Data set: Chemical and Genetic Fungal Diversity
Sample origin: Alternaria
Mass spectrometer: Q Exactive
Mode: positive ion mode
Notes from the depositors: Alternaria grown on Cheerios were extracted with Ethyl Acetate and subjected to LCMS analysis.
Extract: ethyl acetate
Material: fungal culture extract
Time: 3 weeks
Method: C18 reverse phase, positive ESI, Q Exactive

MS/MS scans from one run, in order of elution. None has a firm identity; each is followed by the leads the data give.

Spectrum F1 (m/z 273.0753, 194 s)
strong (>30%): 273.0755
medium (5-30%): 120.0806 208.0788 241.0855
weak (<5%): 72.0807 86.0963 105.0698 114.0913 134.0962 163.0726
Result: By mass alone: 120.0806 C8H10N+, 114.0913 C6H12NO+, 105.0698 C8H9+, 86.0963 C5H12N+, 72.0807 C4H10N+. Formula: undetermined. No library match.

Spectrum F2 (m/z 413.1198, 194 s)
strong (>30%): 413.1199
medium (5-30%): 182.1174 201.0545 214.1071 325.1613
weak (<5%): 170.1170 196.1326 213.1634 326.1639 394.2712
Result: Best ion formula, uncertain: C20H22NaO8+. Another ion of the same compound would help confirm this.

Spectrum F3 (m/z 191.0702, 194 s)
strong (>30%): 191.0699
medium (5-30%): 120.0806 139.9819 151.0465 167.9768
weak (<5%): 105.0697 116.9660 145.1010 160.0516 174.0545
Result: Losses from the precursor: C3H2O3 to 105.0697. By mass alone: 105.0697 C8H9+. Formula: undetermined. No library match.
